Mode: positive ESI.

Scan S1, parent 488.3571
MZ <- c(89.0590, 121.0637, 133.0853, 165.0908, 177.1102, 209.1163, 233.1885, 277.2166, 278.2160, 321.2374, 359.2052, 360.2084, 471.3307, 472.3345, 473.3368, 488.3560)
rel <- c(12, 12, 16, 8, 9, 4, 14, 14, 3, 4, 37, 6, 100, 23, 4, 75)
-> [M+NH4]+ of C26H46O7, probably CC(C)(C)CC(C)(C)c1ccc(OCCOCCOCCOCCOCCOCCO)cc1. Confidence 0.77. Retention 821 s.
Ranked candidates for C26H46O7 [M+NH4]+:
  CC(C)(C)CC(C)(C)c1ccc(OCCOCCOCCOCCOCCOCCO)cc1, p=77%
  something else, p=23%
Peak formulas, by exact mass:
  488.3560 C26H50NO7+ (precursor)
  471.3307 C26H47O7+ (NH3 lost)
  359.2052 C18H31O7+ (*c1ccc(OCCOCCOCCOCCOCCOCCO)cc1)
  233.1885 C16H25O+ (*CCOc1ccc(C(C)(C)CC(C)(C)C)cc1)
  209.1163 C12H17O3+
  165.0908 C10H13O2+
  121.0637 C8H9O+

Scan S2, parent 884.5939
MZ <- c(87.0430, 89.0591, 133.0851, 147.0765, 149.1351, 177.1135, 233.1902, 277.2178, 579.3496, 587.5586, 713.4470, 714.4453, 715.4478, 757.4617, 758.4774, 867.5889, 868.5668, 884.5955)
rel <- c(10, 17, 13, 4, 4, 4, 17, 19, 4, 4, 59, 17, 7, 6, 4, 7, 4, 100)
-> Small ions: 89.0591 C4H9O2+, 87.0430 C4H7O2+. Commonly read as 89.0591 (polyethylene glycol unit), though other structures fit. Retention 826 s.

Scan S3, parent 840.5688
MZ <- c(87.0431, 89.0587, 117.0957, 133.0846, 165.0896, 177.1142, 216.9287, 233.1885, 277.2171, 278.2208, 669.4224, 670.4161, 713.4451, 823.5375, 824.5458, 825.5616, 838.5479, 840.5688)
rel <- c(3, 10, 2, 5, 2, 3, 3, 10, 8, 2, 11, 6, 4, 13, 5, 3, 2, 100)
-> Composition C42H82NO15+; not identified further. A better scan would help confirm this. Confidence 0.91. Retention 828 s.
Peak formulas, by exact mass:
  840.5688 C42H82NO15+ (precursor)
  823.5375 C42H79O15+ (NH3 lost)
  233.1885 C16H25O+
  177.1142 C11H15NO+•
  165.0896 C10H13O2+
  133.0846 C6H13O3+
  89.0587 C4H9O2+
  87.0431 C4H7O2+

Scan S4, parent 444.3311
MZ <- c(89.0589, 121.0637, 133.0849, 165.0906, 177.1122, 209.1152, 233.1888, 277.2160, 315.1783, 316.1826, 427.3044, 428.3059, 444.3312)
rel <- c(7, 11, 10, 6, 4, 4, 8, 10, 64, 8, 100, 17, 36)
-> [M+NH4]+ of C24H42O6, probably CC(C)(C)CC(C)(C)c1ccc(OCCOCCOCCOCCOCCO)cc1. Confidence 0.75. Retention 824 s.
Ranked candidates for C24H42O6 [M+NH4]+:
  CC(C)(C)CC(C)(C)c1ccc(OCCOCCOCCOCCOCCO)cc1, p=75%
  CCCCCC(C)(C)c1ccc(OCCOCCOCCOCCOCCO)cc1, p=5%
  something else, p=20%
Peak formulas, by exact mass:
  444.3312 C24H46NO6+ (precursor)
  427.3044 C24H43O6+ (NH3 lost)
  315.1783 C16H27O6+ (*c1ccc(OCCOCCOCCOCCOCCO)cc1)
  233.1888 C16H25O+ (*CCOc1ccc(C(C)(C)CC(C)(C)C)cc1)
  165.0906 C10H13O2+
  121.0637 C8H9O+

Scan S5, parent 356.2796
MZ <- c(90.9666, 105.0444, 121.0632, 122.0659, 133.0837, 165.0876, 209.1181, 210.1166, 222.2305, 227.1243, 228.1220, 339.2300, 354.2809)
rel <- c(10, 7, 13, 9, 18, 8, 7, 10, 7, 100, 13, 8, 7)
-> Composition C20H38NO4+; not identified further. A better scan would help confirm this. Some main peaks are unassigned, so the spectrum may be mixed. Retention 830 s.

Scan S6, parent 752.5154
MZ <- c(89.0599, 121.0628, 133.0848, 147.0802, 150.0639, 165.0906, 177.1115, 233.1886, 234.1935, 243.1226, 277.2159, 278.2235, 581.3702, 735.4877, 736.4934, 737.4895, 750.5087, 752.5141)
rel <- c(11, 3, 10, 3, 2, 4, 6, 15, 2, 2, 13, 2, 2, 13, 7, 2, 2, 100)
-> Tentatively CC(C)(C)CC(C)(C)c1ccc(OCCOCCOCCOCCOCCOCCOCCOCCOCCOCCOCCOCCO)cc1 or a related isomer (C38H70O13, [M+NH4]+). Confidence 0.52. Retention 821 s.
Ranked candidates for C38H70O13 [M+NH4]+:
  CC(C)(C)CC(C)(C)c1ccc(OCCOCCOCCOCCOCCOCCOCCOCCOCCOCCOCCOCCO)cc1, p=47%
  CCCCCCCCc1ccc(OCCOCCOCCOCCOCCOCCOCCOCCOCCOCCOCCOCCO)cc1, p=12%
  something else, p=41%
Peak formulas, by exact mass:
  735.4877 C38H71O13+ (NH3 lost)
  278.2235 C18H30O2+•
  277.2159 C18H29O2+
  243.1226 C12H19O5+
  233.1886 C16H25O+
  177.1115 C8H17O4+
  165.0906 C10H13O2+
  147.0802 C10H11O+
  133.0848 C6H13O3+
  89.0599 C4H9O2+

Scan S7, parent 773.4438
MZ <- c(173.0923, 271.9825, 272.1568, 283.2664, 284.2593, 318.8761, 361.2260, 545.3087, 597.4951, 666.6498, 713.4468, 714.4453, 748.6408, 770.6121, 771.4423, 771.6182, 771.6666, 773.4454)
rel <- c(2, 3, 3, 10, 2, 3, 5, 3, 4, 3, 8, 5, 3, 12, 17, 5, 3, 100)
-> Best ion formula, uncertain: C41H66NaO12+. A better scan would help confirm this. Retention 829 s.

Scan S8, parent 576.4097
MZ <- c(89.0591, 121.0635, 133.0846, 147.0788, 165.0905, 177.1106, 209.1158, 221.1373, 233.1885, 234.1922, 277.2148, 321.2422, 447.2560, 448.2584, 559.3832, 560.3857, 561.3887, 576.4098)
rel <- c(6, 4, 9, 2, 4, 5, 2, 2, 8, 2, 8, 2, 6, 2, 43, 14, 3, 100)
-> [M+NH4]+ of C30H54O9, probably Anapoe-X-114, CC(C)(C)CC(C)(C)c1ccc(OCCOCCOCCOCCOCCOCCOCCOCCO)cc1. Likely class: Benzene and substituted derivatives. Confidence 0.75. Retention 822 s.
Ranked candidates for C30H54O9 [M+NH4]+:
  Anapoe-X-114, CC(C)(C)CC(C)(C)c1ccc(OCCOCCOCCOCCOCCOCCOCCOCCO)cc1, p=75%
  CCCCCCCCc1ccc(OCCOCCOCCOCCOCCOCCOCCOCCO)cc1, p=4%
  something else, p=21%
Peak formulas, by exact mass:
  576.4098 C30H58NO9+ (precursor)
  559.3832 C30H55O9+ (NH3 lost)
  447.2560 C22H39O9+ (*c1ccc(OCCOCCOCCOCCOCCOCCOCCOCCO)cc1)
  277.2148 C18H29O2+ (*CCOCCOc1ccc(C(C)(C)CC(C)(C)C)cc1)
  233.1885 C16H25O+ (*CCOc1ccc(C(C)(C)CC(C)(C)C)cc1)
  221.1373 C10H21O5+ (*CCOCCOCCOCCOCCO)
  177.1106 C8H17O4+ (*CCOCCOCCOCCO)
  165.0905 C10H13O2+
  147.0788 C10H11O+
  133.0846 C6H13O3+ (*CCOCCOCCO)
  121.0635 C8H9O+
  89.0591 C4H9O2+ (*CCOCCO)

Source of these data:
Species: Citrus sinensis
Acquired on: maXis 4G
Run details: material: leaf; extract: ethanol (100%)
Data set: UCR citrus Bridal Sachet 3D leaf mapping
Tags: citrus, orange, HLB, greening, leaf
Accession: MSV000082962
